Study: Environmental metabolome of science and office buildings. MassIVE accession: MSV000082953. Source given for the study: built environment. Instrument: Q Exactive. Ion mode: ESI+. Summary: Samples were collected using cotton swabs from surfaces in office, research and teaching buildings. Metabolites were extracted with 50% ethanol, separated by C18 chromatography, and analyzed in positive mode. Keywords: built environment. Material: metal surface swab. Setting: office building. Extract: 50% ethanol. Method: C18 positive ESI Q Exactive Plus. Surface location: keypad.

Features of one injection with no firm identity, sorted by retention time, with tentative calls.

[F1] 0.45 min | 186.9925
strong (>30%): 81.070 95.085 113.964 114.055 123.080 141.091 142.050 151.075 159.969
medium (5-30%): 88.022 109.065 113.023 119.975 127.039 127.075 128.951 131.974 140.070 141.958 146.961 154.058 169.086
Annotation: Likely inorganic or metal-containing ion. A better scan would help confirm this.

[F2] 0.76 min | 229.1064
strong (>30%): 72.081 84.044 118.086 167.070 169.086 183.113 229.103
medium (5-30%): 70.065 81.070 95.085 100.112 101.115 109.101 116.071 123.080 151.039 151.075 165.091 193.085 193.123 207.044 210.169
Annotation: Neutral losses: 2 H2O to 193.085, C2H4O2 to 169.086, CH2O2 + H2O to 165.091. Fragments with one fitting formula: 169.086 C9H13O3+, 151.075 C9H11O2+, 123.080 C8H11O+, 118.086 C5H12NO2+, 109.101 C8H13+, 95.085 C7H11+, 84.044 C4H6NO+, 81.070 C6H9+, 72.081 C4H10N+, 70.065 C4H8N+. No confident formula. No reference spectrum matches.

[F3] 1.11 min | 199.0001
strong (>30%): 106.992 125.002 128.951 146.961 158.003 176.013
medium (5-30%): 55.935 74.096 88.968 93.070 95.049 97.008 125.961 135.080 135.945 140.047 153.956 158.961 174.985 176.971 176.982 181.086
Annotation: No confident formula. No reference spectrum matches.

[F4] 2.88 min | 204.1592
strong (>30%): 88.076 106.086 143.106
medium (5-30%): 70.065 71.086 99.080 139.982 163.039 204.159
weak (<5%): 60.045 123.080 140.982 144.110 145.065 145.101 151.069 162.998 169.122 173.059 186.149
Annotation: [M+H]+ of C10H21NO3, probably N,N-bis(2-hydroxyethyl)hexanamide, CCCCCC(=O)N(CCO)CCO. Class: Fatty Acyls.
Chance of each structure for C10H21NO3 [M+H]+: N,N-bis(2-hydroxyethyl)hexanamide, CCCCCC(=O)N(CCO)CCO: 71% | other: 29%
Fragment ions: m/z 70.065 C4H8N+ | m/z 71.086 C5H11+ (*CCCCC) | m/z 88.076 C4H10NO+ | m/z 99.080 C6H11O+ (*C(=O)CCCCC) | m/z 106.086 C4H12NO2+ (*N(CCO)CCO) | m/z 143.106 C8H15O2+ (loss of C2H7NO) | m/z 186.149 C10H20NO2+ (loss of H2O) | m/z 204.159 C10H22NO3+ precursor

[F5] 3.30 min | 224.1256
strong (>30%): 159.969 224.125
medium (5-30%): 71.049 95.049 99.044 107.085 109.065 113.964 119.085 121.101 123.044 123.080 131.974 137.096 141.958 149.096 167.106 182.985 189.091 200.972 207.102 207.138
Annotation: Composition C10H19NNaO3+; not identified further. This ion alone may not settle the call. Much of the strong signal is not assigned to this ion.

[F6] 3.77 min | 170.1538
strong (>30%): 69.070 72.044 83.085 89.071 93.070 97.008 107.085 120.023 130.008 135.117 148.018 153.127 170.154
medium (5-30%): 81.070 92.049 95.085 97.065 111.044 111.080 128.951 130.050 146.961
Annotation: C10H20NO+; most likely C10H19NO as [M+H]+. No structure assigned.
Fragment ions: m/z 69.070 C5H9+ | m/z 72.044 C3H6NO+ (loss of C7H14) | m/z 81.070 C6H9+ (loss of C4H11NO) | m/z 83.085 C6H11+ (loss of C4H9NO) | m/z 93.070 C7H9+ (loss of C3H11NO) | m/z 95.085 C7H11+ (loss of C3H9NO) | m/z 97.065 C6H9O+ (loss of C4H11N) | m/z 107.085 C8H11+ (loss of C2H9NO) | m/z 111.080 C7H11O+ (loss of C3H9N) | m/z 135.117 C10H15+ (loss of H2O + NH3) | m/z 153.127 C10H17O+ (loss of NH3) | m/z 170.154 C10H20NO+ precursor

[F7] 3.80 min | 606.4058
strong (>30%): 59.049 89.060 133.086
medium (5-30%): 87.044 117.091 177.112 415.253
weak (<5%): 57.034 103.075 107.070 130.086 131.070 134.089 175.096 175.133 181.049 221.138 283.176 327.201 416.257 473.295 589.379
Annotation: C27H60NO13+; most likely C27H56O13 as [M+NH4]+. No structure assigned.
Chance of each structure for C27H56O13 [M+NH4]+: CCOCCOCCOCCOCCOCCOCCOCCOCCOCCOCCOCCOCCOC: 7% | CCCOCCOCCOCCOCCOCCOCCOCCOCCOCCOCCOCCOCCO: 5% | other: 88%
Fragment ions: m/z 59.049 C3H7O+ | m/z 87.044 C4H7O2+ | m/z 89.060 C4H9O2+ | m/z 117.091 C6H13O2+ | m/z 133.086 C6H13O3+ | m/z 175.133 C9H19O3+ | m/z 177.112 C8H17O4+ | m/z 181.049 C9H9O4+ | m/z 415.253 C18H39O10+

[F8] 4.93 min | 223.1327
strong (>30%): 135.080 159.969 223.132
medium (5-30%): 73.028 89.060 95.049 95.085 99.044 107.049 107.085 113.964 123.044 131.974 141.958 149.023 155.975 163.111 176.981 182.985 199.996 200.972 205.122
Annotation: Composition C13H19O3+; not identified further.
